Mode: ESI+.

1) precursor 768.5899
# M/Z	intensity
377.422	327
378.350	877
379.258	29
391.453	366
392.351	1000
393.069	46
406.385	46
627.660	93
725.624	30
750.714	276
Probably PC 36:2, C44H84NO8P, as [M+H-H2O]+. Estimated probability 0.71. It comes off at 61.5 min.
Annotated peaks: 392.351 C25H46NO2+

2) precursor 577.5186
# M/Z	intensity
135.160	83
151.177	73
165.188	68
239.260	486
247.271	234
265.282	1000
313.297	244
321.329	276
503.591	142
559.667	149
Best ion formula, uncertain: C37H69O4+. It comes off at 62.0 min.

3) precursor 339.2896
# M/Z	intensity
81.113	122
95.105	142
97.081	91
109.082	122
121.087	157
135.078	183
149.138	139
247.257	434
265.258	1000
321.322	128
Ion formula C21H39O3+; adduct and structure open. A better scan would help confirm this. Much of the strong signal is not assigned to this ion. It comes off at 62.0 min.

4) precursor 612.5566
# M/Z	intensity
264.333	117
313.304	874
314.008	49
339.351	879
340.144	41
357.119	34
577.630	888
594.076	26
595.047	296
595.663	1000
Best ion formula, uncertain: C37H74NO5+. Much of the strong signal is not assigned to this ion. It comes off at 62.0 min.

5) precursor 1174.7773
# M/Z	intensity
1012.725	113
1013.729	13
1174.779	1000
Best ion formula, uncertain: C60H113NNaO19+. Estimated probability 0.51. It comes off at 61.8 min.
Annotated peaks: 1174.779 C60H113NNaO19+ (precursor) | 1012.725 C54H103NNaO14+ loss of C6H10O5

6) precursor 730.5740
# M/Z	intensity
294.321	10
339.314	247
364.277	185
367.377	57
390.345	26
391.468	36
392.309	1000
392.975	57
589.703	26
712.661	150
Ion formula C41H81NO7P+; adduct and structure open. Likely class: Glycerophospholipids. A better scan would help confirm this. Estimated probability 0.97. It comes off at 62.0 min.

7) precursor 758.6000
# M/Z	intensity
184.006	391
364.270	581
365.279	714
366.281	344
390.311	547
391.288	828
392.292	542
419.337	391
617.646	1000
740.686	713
Best ion formula, uncertain: C43H85NO7P+. A better scan would help confirm this. Estimated probability 0.76. It comes off at 61.5 min.
Annotated peaks: 391.288 C27H37NO+• | 390.311 C21H45NO3P+ | 365.279 C19H42O4P+

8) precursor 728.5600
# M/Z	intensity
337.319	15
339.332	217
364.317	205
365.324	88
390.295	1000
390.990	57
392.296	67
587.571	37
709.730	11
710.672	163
Ion formula C41H79NO7P+; adduct and structure open. A better scan would help confirm this. It comes off at 61.6 min.

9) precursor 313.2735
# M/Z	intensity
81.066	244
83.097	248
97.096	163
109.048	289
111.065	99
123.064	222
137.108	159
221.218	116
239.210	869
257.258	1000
Ion formula C19H37O3+; adduct and structure open. A better scan would help confirm this. Much of the strong signal is not assigned to this ion. It comes off at 61.8 min.

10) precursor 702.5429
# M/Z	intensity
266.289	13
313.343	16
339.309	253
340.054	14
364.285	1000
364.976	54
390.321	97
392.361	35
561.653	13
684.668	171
Likely formula C39H76NO7P ([M+H]+, ion C39H77NO7P+). Likely class: Glycerophospholipids. A better scan would help confirm this. Estimated probability 0.75. It comes off at 61.6 min.
Annotated peaks: 364.285 C22H38NO3+

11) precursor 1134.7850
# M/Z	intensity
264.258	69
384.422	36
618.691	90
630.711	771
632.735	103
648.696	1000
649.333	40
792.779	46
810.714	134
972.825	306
Ion formula C60H112NO18+; adduct and structure open. A better scan would help confirm this. It comes off at 61.8 min.

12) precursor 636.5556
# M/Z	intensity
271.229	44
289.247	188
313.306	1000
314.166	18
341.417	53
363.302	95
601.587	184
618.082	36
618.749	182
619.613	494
Best ion formula, uncertain: C39H74NO5+. A better scan would help confirm this. Much of the strong signal is not assigned to this ion. It comes off at 61.8 min.

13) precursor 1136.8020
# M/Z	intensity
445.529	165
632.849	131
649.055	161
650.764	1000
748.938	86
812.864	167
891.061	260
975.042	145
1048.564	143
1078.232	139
Best ion formula, uncertain: C60H114NO18+. This ion alone may not settle the call. It comes off at 60.9 min.

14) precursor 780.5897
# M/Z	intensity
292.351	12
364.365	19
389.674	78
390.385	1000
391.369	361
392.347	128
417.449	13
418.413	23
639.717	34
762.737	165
Tentatively the lipid PE 40:3 (C45H84NO8P, [M+H-H2O]+). Estimated probability 0.55. It comes off at 60.8 min.

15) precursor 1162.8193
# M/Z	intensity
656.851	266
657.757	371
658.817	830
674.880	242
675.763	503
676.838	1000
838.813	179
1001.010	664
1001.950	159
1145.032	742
Best ion formula, uncertain: C62H116NO18+. This ion alone may not settle the call. It comes off at 62.0 min.

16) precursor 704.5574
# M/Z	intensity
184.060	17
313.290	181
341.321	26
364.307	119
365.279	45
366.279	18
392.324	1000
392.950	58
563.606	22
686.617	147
Ion formula C39H79NO7P+; adduct and structure open. A better scan would help confirm this. It comes off at 60.8 min.

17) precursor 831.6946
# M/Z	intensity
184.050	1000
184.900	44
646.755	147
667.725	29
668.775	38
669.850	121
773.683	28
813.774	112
Probably SM 42:1;O3, C47H95N2O7P, as [M+H]+. A better scan would help confirm this. Estimated probability 0.74. It comes off at 60.8 min.

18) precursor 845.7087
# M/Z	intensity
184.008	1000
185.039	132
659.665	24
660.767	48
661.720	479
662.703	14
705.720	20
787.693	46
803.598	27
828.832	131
Best ion formula, uncertain: C48H98N2O7P+. A better scan would help confirm this. Estimated probability 0.80. It comes off at 61.2 min.
Annotated peaks: 787.693 C47H96O6P+ loss of CH2N2O | 661.720 C46H93O+ loss of C2H5N2O6P

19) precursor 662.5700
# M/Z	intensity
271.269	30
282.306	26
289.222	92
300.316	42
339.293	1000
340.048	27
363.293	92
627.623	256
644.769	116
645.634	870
Best ion formula, uncertain: C41H76NO5+. It comes off at 62.0 min.

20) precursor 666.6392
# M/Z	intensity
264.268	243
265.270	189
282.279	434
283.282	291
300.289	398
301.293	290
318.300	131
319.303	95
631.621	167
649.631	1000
Ion formula C42H84NO4+; adduct and structure open. It comes off at 60.9 min.

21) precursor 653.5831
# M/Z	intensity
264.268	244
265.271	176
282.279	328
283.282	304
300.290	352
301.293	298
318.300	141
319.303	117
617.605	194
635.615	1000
Precursor loses HCl to 617.605. No formula scored well. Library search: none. It comes off at 62.1 min.

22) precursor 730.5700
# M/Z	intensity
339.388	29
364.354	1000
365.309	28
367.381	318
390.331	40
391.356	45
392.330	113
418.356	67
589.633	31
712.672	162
Ion formula C41H81NO7P+; adduct and structure open. A better scan would help confirm this. It comes off at 60.9 min.

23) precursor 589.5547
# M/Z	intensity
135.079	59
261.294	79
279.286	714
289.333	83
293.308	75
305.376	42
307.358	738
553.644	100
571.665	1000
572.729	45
Ion formula C39H73O3+; adduct and structure open. A better scan would help confirm this. Much of the strong signal is not assigned to this ion. It comes off at 61.1 min.

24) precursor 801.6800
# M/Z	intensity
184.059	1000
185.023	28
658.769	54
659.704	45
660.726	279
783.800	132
Best ion formula, uncertain: C46H94N2O6P+. A better scan would help confirm this. It comes off at 61.1 min.

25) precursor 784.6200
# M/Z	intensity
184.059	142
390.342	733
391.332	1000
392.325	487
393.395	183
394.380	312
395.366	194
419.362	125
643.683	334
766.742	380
Tentatively the lipid PA O-42:4 (C45H83O7P, [M+NH4]+). A better scan would help confirm this. Estimated probability 0.69. It comes off at 61.9 min.
Annotated peaks: 419.362 C24H52O3P+ | 395.366 C29H47+ | 391.332 C22H48O3P+

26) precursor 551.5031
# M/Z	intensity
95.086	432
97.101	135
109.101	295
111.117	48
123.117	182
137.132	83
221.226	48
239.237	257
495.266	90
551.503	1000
Ion formula C35H67O4+; adduct and structure open. Likely class: Glycerolipids. Estimated probability 1.00. It comes off at 61.8 min.
Annotated peaks: 551.503 C35H67O4+ (precursor) | 239.237 C16H31O+ | 221.226 C16H29+ | 137.132 C10H17+ | 123.117 C9H15+ | 111.117 C8H15+ | 109.101 C8H13+ | 97.101 C7H13+ | 95.086 C7H11+

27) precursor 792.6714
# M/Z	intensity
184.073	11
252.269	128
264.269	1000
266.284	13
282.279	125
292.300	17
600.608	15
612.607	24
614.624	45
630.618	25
Probably HexCer 42:2;O2, C48H91NO8, as [M+H-H2O]+. Estimated probability 0.82. It comes off at 62.0 min.
Annotated peaks: 614.624 C42H80NO+ loss of C6H10O6 | 282.279 C18H36NO+ | 264.269 C18H34N+ | 252.269 C17H34N+

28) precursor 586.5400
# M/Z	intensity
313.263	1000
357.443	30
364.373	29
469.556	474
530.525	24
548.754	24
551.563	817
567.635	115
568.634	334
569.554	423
Best ion formula, uncertain: C35H72NO5+. It comes off at 61.8 min.

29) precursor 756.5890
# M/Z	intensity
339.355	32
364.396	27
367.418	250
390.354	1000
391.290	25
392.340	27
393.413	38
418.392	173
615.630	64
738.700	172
Ion formula C43H83NO7P+; adduct and structure open. A better scan would help confirm this. It comes off at 61.2 min.

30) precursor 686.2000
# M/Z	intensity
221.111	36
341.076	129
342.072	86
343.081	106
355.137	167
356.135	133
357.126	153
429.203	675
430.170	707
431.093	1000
Reads as siloxane background ion. A better scan would help confirm this. Estimated probability 0.93. It comes off at 61.8 min.

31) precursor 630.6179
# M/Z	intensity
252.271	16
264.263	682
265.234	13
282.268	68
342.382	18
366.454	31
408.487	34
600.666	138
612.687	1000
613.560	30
Ion formula C42H80NO2+; adduct and structure open. A better scan would help confirm this. Much of the strong signal is not assigned to this ion. It comes off at 62.1 min.

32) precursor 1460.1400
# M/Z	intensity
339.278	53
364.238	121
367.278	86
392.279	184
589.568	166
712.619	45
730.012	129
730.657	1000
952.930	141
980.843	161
Best ion formula, uncertain: C82H161N2O14P2+. This ion alone may not settle the call. Much of the strong signal is not assigned to this ion. It comes off at 61.1 min.

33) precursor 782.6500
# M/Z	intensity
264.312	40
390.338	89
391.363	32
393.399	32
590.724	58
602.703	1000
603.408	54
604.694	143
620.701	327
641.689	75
Ion formula C46H88NO8+; adduct and structure open. A better scan would help confirm this. Much of the strong signal is not assigned to this ion. It comes off at 61.5 min.

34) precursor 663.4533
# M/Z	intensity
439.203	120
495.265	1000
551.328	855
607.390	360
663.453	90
[M+H]+ of C42H63O4P, probably Tris(2,4-di-tert-butylphenyl)phosphate, CC(C)(C)c1ccc(OP(=O)(Oc2ccc(C(C)(C)C)cc2C(C)(C)C)Oc2ccc(C(C)(C)C)cc2C(C)(C)C)c(C(C)(C)C)c1. Likely class: Organic phosphoric acids and derivatives. Estimated probability 0.80. It comes off at 61.6 min.
Annotated peaks: 663.453 C42H64O4P+ (precursor) | 607.390 C38H56O4P+ loss of C4H8 | 551.328 C34H48O4P+ loss of C8H16 | 495.265 C30H40O4P+ loss of C12H24 | 439.203 C26H32O4P+
Possible structures for C42H63O4P [M+H]+ (probability): Tris(2,4-di-tert-butylphenyl)phosphate, CC(C)(C)c1ccc(OP(=O)(Oc2ccc(C(C)(C)C)cc2C(C)(C)C)Oc2ccc(C(C)(C)C)cc2C(C)(C)C)c(C(C)(C)C)c1 (0.80) | tris(3,5-ditert-butylphenyl) phosphate, CC(C)(C)c1cc(OP(=O)(Oc2cc(C(C)(C)C)cc(C(C)(C)C)c2)Oc2cc(C(C)(C)C)cc(C(C)(C)C)c2)cc(C(C)(C)C)c1 (0.04) | other (0.16)

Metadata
Source: Homo sapiens
Instrument: LTQ Orbitrap Velos
Material: primary human airway epithelial cells
Method: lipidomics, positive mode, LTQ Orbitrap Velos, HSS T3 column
Time: 36 h
Treatment: mock infection
Extract: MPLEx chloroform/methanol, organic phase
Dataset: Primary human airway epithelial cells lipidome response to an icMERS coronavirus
